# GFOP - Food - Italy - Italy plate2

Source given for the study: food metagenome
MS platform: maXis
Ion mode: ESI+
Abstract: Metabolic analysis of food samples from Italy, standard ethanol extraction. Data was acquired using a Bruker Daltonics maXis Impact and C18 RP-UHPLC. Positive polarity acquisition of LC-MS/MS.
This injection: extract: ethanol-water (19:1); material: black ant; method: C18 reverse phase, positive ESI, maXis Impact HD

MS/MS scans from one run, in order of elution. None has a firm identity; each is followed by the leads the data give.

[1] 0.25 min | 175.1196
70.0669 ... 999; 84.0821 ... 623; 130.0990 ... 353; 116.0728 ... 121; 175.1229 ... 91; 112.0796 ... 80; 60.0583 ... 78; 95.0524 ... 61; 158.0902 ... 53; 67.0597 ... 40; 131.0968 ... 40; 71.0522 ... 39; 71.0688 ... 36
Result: Composition C6H15N4O2+; not identified further. Possibly formed in the source. Much of the strong signal is not assigned to this ion.

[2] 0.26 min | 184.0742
125.0011 ... 999 C2H6O4P+ (C3H9N lost); 98.9853 ... 853 H4O4P+ (C5H11N lost); 110.0722 ... 613; 184.0746 ... 281 C5H15NO4P+ (precursor); 86.0979 ... 223 C5H12N+ (H3PO4 lost); 83.0620 ... 120; 104.1082 ... 103 C5H14NO+ choline; 93.0458 ... 100; 71.0746 ... 77; 95.0604 ... 64; 116.9952 ... 46; 111.0751 ... 40; 70.0679 ... 36; 80.9746 ... 31; 166.0620 ... 28; 156.0762 ... 27; 126.0060 ... 27; 82.0536 ... 26; 143.0118 ... 23; 111.0570 ... 21; 84.0810 ... 20; 81.0453 ... 16; 84.0655 ... 15; 100.9907 ... 13; 112.0879 ... 13; 99.0573 ... 12; 72.0801 ... 12
Result: Likely Phosphocholine, C[N+](C)(C)CCOP(=O)([O-])O (C5H15NO4P, [M]+). A better scan would help confirm this. Confidence 0.87.
Possible structures for C5H14NO4P [M]+ (probability): Phosphocholine, C[N+](C)(C)CCOP(=O)([O-])O: 87% | something else: 13%

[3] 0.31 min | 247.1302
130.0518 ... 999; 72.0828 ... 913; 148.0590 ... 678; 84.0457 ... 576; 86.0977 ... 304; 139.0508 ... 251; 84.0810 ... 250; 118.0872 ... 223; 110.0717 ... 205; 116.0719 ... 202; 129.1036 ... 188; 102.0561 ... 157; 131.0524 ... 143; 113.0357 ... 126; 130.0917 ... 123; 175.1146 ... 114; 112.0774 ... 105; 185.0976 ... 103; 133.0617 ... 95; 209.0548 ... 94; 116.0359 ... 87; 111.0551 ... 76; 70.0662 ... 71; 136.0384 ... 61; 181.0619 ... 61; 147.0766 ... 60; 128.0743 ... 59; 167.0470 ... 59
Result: Mass differences fit C5H7NO3 to 118.0872. Low-mass fragments fit 129.1036 C6H13N2O+, 118.0872 C5H12NO2+, 116.0719 C5H10NO2+, 116.0359 C4H6NO3+, 113.0357 C4H5N2O2+, 110.0717 C5H8N3+, 102.0561 C4H8NO2+, 86.0977 C5H12N+, 84.0810 C5H10N+, 84.0457 C4H6NO+, 70.0662 C4H8N+.

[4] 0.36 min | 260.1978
86.0980 ... 999 C5H12N+; 132.1028 ... 550 C6H14NO2+; 84.0823 ... 440 C5H10N+; 130.0505 ... 224 C5H8NO3+; 148.0609 ... 167; 84.0457 ... 140 C4H6NO+; 72.0830 ... 113; 143.1187 ... 113 C7H15N2O+; 87.1008 ... 59; 102.0562 ... 54 C4H8NO2+; 129.1026 ... 42 C6H13N2O+; 69.0722 ... 37; 98.0610 ... 35; 184.0739 ... 32; 161.0936 ... 32; 147.0779 ... 31; 125.0004 ... 30; 104.1086 ... 30; 85.0857 ... 28; 243.1714 ... 26; 191.0822 ... 26; 130.0876 ... 23; 147.1143 ... 21; 131.0539 ... 19; 110.0681 ... 19; 70.0684 ... 18; 112.0741 ... 16; 212.1300 ... 16
Result: Likely H-Lys-Leu-OH, CC(C)CC(NC(=O)C(N)CCCCN)C(=O)O or a close isomer (C12H25N3O3, [M+H]+). A better scan would help confirm this. Confidence 0.70.
Possible structures for C12H25N3O3 [M+H]+ (probability): Lysyl-Isoleucine, CCC(C)C(NC(=O)C(N)CCCCN)C(=O)O: 8% | isoleucyl-lysine, CCC(C)C(N)C(=O)NC(CCCCN)C(=O)O: 5% | H-Lys-Leu-OH, CC(C)CC(NC(=O)C(N)CCCCN)C(=O)O: 4% | 6-amino-2-(2-aminohexanoylamino)hexanoic acid, CCCCC(N)C(=O)NC(CCCCN)C(=O)O: 3% | something else: 80%

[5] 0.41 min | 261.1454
86.0982 ... 999; 84.0452 ... 315 C4H6NO+; 130.0506 ... 215 C5H8NO3+; 148.0625 ... 212 C5H10NO4+; 84.0823 ... 197 C5H10N+; 195.1136 ... 170 C10H15N2O2+ (CH6O3 lost); 110.0733 ... 148; 129.1046 ... 140; 102.0565 ... 130 C4H8NO2+; 120.0806 ... 118; 139.0860 ... 93; 130.0876 ... 78 C6H12NO2+; 70.0657 ... 65 C4H8N+; 87.1026 ... 61; 136.0826 ... 45; 98.0632 ... 42; 156.0768 ... 41; 231.1272 ... 40; 141.1032 ... 38; 112.0765 ... 37; 164.0709 ... 36; 115.0888 ... 32; 119.0495 ... 32; 143.0862 ... 32; 209.1265 ... 32; 196.1145 ... 32; 156.1127 ... 31; 95.0509 ... 31
Result: Best ion formula, uncertain: C11H21N2O5+. Possibly formed in the source. Confidence 0.84.

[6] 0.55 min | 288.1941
86.0980 ... 999 C5H12N+; 175.1103 ... 295; 112.0771 ... 232 C6H10NO+; 72.0825 ... 226; 185.1669 ... 205 C10H21N2O+; 84.0824 ... 171 C5H10N+; 173.1290 ... 152 C8H17N2O2+; 129.1029 ... 141 C6H13N2O+; 70.0662 ... 89 C4H8N+; 187.1454 ... 80 C9H19N2O2+; 120.0821 ... 56 C8H10N+; 110.0726 ... 46 C5H8N3+; 115.0869 ... 37; 116.0727 ... 37; 185.1039 ... 35; 69.0726 ... 33; 142.0932 ... 33; 136.0756 ... 32; 143.1172 ... 32; 176.1100 ... 31; 98.0598 ... 31; 142.1261 ... 31; 114.1077 ... 29; 211.1463 ... 29; 270.1951 ... 29; 183.1515 ... 27; 215.1437 ... 27; 87.1014 ... 27
Result: Ion C13H26N3O4+, likely [M+H]+ of C13H25N3O4; structure open. A better scan would help confirm this. Confidence 0.88.

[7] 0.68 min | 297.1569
110.0725 ... 999 C5H8N3+; 156.0776 ... 438 C6H10N3O2+; 141.1035 ... 146 C7H13N2O+; 95.0617 ... 104 C5H7N2+; 235.1574 ... 87 C12H19N4O+ (CH2O3 lost); 111.0758 ... 71; 297.1588 ... 37 C13H21N4O4+ (precursor); 114.0921 ... 34; 136.0754 ... 32; 279.1458 ... 31; 157.0801 ... 25; 83.0615 ... 22; 93.0462 ... 22; 86.0975 ... 20; 137.0480 ... 18; 70.0673 ... 18; 178.1329 ... 17; 121.0647 ... 15; 138.0679 ... 15; 233.1414 ... 15; 129.1032 ... 14; 183.1494 ... 13; 122.0715 ... 12; 187.1096 ... 12; 251.1533 ... 11
Result: Ion C13H21N4O4+, likely [M+H]+ of C13H20N4O4; structure open. Confidence 0.86.
Possible structures for C13H20N4O4 [M+H]+ (probability): CC(C)CC(NC=O)C(=O)NC(Cc1cnc[nH]1)C(=O)O (in silico): 8% | CCC(C)C(NC=O)C(=O)NC(Cc1cnc[nH]1)C(=O)O (in silico): 5% | something else: 87%

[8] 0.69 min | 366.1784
203.1150 ... 999 C7H15N4O3+; 129.1037 ... 722 C6H13N2O+; 136.0764 ... 483 C8H10NO+; 366.1794 ... 390 C16H24N5O5+ (precursor); 165.0568 ... 224 C9H9O3+; 281.1507 ... 185 C14H21N2O4+ (C2H3N3O lost); 321.1545 ... 183; 144.0681 ... 174; 84.0823 ... 173 C5H10N+; 307.1297 ... 166; 175.1201 ... 165 C6H15N4O2+; 261.1229 ... 147 C12H15N5O2+•; 112.0746 ... 145; 115.0862 ... 139; 182.0840 ... 131; 120.0803 ... 130; 158.0926 ... 128 C6H12N3O2+; 112.0894 ... 127; 110.0715 ... 125 C5H8N3+; 206.0428 ... 114; 185.1011 ... 97; 130.1049 ... 93; 188.0933 ... 91 C8H14NO4+; 122.0610 ... 90 C7H8NO+; 278.1495 ... 89; 143.0817 ... 86 C6H11N2O2+; 98.0584 ... 86; 129.0682 ... 81
Result: Ion C16H24N5O5+, likely [M+H]+ of C16H23N5O5; structure open. A better scan would help confirm this. Confidence 0.71.
